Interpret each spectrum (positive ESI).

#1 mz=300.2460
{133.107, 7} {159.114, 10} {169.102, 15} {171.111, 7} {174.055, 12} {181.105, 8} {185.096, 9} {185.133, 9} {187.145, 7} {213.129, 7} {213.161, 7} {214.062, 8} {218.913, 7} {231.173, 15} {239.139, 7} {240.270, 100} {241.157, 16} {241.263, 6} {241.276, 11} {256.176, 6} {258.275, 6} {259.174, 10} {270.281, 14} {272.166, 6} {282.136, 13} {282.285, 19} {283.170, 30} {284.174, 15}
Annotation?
No formula scored well. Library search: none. Retention 303 s.

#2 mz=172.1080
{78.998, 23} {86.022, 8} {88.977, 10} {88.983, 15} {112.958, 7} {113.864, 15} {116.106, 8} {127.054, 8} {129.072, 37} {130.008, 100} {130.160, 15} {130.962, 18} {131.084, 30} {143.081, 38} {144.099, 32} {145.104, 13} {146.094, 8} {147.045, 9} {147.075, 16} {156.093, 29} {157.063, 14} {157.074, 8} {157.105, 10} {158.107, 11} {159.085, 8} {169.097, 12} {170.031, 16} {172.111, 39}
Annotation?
No formula scored well. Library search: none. Retention 303 s.

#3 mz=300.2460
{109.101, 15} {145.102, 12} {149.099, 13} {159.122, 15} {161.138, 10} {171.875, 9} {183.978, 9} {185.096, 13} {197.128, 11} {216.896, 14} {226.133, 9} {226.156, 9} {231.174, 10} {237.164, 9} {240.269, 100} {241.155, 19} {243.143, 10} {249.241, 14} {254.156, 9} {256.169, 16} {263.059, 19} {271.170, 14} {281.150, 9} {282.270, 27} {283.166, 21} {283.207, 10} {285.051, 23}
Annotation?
Low-mass fragments fit 145.102 C11H13+, 109.101 C8H13+. No formula scored well. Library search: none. Retention 304 s.

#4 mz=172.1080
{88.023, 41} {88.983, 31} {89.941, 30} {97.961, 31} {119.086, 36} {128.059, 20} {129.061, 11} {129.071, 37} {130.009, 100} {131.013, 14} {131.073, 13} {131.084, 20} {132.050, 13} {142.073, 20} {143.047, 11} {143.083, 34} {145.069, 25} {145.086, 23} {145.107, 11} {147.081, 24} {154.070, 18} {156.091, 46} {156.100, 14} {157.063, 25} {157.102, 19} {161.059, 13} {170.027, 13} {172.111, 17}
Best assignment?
Low-mass fragments fit 119.086 C9H11+. No formula scored well. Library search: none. Retention 304 s.

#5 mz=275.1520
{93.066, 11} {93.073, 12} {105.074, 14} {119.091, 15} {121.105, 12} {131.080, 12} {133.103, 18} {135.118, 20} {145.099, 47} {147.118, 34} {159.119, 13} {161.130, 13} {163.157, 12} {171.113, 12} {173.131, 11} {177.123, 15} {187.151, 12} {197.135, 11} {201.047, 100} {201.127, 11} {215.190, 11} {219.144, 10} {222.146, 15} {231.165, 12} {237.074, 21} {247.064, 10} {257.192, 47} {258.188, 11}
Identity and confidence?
Low-mass fragments fit 171.113 C8H15N2O2+, 135.118 C10H15+. No formula scored well. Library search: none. Retention 306 s.

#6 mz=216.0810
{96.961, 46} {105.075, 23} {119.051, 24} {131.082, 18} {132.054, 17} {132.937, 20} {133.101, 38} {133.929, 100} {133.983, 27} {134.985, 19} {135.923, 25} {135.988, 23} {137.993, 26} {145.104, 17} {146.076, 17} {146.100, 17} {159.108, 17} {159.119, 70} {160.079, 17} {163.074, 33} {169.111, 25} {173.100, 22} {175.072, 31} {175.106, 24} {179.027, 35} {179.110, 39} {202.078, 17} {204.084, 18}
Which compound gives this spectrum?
Low-mass fragments fit 131.082 C5H11N2O2+. No formula scored well. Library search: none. Retention 308 s.

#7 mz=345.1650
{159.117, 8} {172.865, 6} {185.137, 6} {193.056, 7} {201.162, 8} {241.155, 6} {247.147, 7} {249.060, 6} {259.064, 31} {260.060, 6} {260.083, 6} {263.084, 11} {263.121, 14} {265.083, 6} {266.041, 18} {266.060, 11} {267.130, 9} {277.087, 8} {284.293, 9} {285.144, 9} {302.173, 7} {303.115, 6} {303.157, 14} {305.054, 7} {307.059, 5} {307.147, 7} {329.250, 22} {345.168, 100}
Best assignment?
Precursor loses C2H4O2 to 285.144. Low-mass fragments fit 159.117 C12H15+. No formula scored well. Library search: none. Retention 309 s.

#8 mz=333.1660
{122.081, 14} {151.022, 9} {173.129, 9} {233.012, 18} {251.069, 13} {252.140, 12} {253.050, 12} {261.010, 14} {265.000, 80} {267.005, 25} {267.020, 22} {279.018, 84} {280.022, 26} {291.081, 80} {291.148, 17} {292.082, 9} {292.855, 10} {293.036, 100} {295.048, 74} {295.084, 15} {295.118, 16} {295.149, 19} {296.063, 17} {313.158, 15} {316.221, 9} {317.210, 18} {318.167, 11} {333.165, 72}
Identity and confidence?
Low-mass fragments fit 173.129 C8H17N2O2+, 122.081 C4H12NO3+. No formula scored well. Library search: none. Retention 309 s.

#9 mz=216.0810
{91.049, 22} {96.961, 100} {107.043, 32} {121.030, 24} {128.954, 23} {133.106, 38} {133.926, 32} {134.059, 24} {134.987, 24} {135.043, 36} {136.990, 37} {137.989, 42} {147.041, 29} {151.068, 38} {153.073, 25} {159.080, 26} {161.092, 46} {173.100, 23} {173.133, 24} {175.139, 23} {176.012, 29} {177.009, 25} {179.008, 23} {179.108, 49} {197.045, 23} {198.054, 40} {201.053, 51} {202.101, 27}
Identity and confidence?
No formula scored well. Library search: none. Retention 309 s.

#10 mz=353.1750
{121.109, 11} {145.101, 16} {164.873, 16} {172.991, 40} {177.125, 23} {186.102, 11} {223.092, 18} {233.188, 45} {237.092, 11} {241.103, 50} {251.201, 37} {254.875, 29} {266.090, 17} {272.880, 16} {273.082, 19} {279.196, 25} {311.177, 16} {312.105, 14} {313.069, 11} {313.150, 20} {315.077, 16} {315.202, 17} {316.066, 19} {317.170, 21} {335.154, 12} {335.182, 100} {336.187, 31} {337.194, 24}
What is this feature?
Low-mass fragments fit 145.101 C11H13+. No formula scored well. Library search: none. Retention 309 s.

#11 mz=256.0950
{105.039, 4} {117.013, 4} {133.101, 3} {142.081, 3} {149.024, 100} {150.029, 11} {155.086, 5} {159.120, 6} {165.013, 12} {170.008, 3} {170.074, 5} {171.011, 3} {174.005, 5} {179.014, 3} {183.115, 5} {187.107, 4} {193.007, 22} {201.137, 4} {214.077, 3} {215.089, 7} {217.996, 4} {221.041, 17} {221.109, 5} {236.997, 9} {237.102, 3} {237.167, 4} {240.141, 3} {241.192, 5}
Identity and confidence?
Best ion formula, uncertain: C13H15NNaO3+. Estimated probability 0.57. Retention 311 s.
Possible structures for C13H15NO3 [M+Na]+ (probability): 1-BCP, O=C(c1ccc2c(c1)OCO2)N1CCCCC1 (13%); other (87%)
Peak formulas, by exact mass: m/z 155.086 C12H11+ (CH4NNaO3 lost); m/z 149.024 C8H5O3+ (C5H10NNa lost)

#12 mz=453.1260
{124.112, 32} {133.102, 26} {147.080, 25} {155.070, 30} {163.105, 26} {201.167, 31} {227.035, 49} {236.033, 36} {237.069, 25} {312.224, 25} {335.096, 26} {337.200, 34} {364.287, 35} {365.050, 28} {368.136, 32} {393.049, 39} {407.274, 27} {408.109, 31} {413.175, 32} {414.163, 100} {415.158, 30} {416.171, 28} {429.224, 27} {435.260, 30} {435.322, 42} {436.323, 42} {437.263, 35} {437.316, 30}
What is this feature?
Low-mass fragments fit 133.102 C10H13+, 124.112 C8H14N+. No formula scored well. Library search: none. Retention 312 s.

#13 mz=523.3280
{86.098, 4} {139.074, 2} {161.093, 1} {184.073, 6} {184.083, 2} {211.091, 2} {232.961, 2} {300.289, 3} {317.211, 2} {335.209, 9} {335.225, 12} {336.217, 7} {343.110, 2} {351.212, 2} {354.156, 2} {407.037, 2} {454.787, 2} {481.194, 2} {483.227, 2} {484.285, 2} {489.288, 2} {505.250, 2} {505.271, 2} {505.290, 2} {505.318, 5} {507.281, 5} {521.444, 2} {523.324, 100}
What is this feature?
Precursor loses H2O to 505.318. Low-mass fragments fit 161.093 C6H13N2O3+. No formula scored well. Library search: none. Retention 313 s.

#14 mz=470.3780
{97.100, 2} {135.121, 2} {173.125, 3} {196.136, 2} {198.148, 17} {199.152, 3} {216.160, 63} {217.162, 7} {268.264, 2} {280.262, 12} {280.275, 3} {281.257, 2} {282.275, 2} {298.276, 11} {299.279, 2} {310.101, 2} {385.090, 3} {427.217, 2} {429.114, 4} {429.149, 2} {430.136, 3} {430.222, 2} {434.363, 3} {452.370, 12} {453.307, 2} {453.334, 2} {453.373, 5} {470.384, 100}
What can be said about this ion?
Formula candidates: C27H53NO3P+ (score 0.22, explains 43%). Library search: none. Retention 314 s.

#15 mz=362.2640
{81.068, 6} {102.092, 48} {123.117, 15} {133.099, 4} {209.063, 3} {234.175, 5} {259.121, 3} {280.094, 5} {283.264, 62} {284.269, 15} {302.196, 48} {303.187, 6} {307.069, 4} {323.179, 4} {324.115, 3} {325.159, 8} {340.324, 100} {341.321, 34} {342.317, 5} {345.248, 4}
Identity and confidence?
Low-mass fragments fit 123.117 C9H15+, 102.092 C5H12NO+. No formula scored well. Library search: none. Retention 315 s.

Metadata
Organism: Lecanicillium psalliotae
Acquired on: Xevo TQ MS
Study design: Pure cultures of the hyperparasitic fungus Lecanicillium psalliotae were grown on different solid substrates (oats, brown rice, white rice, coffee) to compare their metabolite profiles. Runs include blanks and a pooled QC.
Medium: brown rice
Strain: H35
Data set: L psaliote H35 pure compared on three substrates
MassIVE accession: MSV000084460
